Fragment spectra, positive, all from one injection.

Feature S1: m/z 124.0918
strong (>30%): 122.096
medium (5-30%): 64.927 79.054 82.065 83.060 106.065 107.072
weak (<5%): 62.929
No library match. Formula: undetermined. RT 21.6 min.

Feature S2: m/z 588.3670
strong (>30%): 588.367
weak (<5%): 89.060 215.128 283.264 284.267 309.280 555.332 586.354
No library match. Ranked ion formulas (unconfirmed): C37H50NO5+, score 0.14. By mass alone: 89.060 C4H9O2+. RT 20.1 min.

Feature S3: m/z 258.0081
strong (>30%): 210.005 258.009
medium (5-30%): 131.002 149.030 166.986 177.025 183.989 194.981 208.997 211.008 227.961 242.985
Ion formula probably C10H12NOS3+. Confidence 0.54. RT 13.9 min.
Candidates for C10H11NOS3 [M+H]+, with the chance of each: CSc1cc(O)c(SC)c2sc(C)nc12 (in silico) (13%); other (87%)
Assigned peaks: 149.030 C8H7NS+•; 166.986 C7H5NS2+•; 177.025 C9H7NOS+•; 183.989 C7H6NOS2+ (C3H6S lost); 208.997 C9H7NOS2+•; 210.005 C9H8NOS2+ (CH4S lost); 227.961 C8H6NOS3+ (C2H6 lost); 242.985 C9H9NOS3+•; 258.009 C10H12NOS3+ (precursor)

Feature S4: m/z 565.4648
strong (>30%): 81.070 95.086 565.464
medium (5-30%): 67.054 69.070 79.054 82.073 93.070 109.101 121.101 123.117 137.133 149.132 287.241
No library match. Ranked ion formulas (unconfirmed): C35H65O3S+, score 0.10. By mass alone: 149.132 C11H17+, 137.133 C10H17+, 123.117 C9H15+, 121.101 C9H13+, 109.101 C8H13+, 95.086 C7H11+, 93.070 C7H9+, 81.070 C6H9+, 79.054 C6H7+, 69.070 C5H9+, 67.054 C5H7+. RT 20.6 min.

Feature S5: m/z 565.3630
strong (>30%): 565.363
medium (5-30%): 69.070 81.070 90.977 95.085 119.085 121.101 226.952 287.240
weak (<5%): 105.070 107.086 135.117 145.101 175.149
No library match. Formula: undetermined. By mass alone: 145.101 C11H13+, 135.117 C10H15+, 121.101 C9H13+, 119.085 C9H11+, 107.086 C8H11+, 105.070 C8H9+, 95.085 C7H11+, 81.070 C6H9+, 69.070 C5H9+. RT 20.4 min.

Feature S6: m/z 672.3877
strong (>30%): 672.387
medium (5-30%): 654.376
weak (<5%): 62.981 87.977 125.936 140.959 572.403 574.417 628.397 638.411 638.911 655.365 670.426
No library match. Formula: undetermined. Losses from the precursor: H2O to 654.376, CO2 to 628.397. RT 21.9 min.

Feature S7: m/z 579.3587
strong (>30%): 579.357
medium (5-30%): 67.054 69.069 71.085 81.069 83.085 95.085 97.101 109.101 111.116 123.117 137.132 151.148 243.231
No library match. Formula: undetermined. By mass alone: 151.148 C11H19+, 123.117 C9H15+, 111.116 C8H15+, 109.101 C8H13+, 97.101 C7H13+, 95.085 C7H11+, 83.085 C6H11+, 81.069 C6H9+, 71.085 C5H11+, 69.069 C5H9+, 67.054 C5H7+. RT 19.1 min.

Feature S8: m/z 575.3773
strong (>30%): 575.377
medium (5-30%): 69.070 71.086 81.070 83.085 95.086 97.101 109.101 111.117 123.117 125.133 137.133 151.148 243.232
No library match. Ranked ion formulas (unconfirmed): C30H55O10+, score 0.26. By mass alone: 151.148 C11H19+, 137.133 C10H17+, 125.133 C9H17+, 123.117 C9H15+, 111.117 C8H15+, 109.101 C8H13+, 97.101 C7H13+, 95.086 C7H11+, 83.085 C6H11+, 81.070 C6H9+, 71.086 C5H11+, 69.070 C5H9+. RT 16.8 min.

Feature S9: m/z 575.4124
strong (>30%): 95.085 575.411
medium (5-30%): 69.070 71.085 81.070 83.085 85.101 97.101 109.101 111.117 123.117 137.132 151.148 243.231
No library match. Ranked ion formulas (unconfirmed): C38H55O4+, score 0.22; C31H59O9+, score 0.13; C35H59O4S+, score 0.12. By mass alone: 151.148 C11H19+, 137.132 C10H17+, 123.117 C9H15+, 111.117 C8H15+, 109.101 C8H13+, 97.101 C7H13+, 95.085 C7H11+, 85.101 C6H13+, 83.085 C6H11+, 81.070 C6H9+, 71.085 C5H11+, 69.070 C5H9+. RT 18.1 min.

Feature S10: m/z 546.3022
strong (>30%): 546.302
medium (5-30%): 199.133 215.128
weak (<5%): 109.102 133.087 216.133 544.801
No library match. Formula: undetermined. By mass alone: 133.087 C6H13O3+, 109.102 C8H13+. RT 13.9 min.

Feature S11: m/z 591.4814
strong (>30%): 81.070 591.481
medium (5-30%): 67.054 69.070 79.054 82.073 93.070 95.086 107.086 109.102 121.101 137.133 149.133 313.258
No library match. Ranked ion formulas (unconfirmed): C33H67O8+, score 0.37; C40H63O3+, score 0.09. By mass alone: 149.133 C11H17+, 137.133 C10H17+, 121.101 C9H13+, 109.102 C8H13+, 107.086 C8H11+, 95.086 C7H11+, 93.070 C7H9+, 81.070 C6H9+, 79.054 C6H7+, 69.070 C5H9+, 67.054 C5H7+. RT 20.8 min.

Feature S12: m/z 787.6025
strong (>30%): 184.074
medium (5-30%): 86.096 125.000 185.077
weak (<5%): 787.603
Ion formula probably C44H85NO8P+. The selected precursor is its M+1 isotope peak. Confidence 0.59. RT 16.0 min.

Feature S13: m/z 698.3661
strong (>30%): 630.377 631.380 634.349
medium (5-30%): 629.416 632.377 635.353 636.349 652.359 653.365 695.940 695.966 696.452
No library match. Formula: undetermined. Losses from the precursor: CH2O2 to 652.359, CH2O2 + H2O to 634.349. RT 22.2 min.

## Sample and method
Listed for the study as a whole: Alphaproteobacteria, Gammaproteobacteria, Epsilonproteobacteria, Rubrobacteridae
Instrument: maXis
Material: bacterial cells
Extract: acetone extract of biomass
Method: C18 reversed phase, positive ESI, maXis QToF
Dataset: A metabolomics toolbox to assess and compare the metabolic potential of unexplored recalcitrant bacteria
Keywords: recalcitrant bacteria, marine bacteria, soil bacteria, novel bacteria species
MassIVE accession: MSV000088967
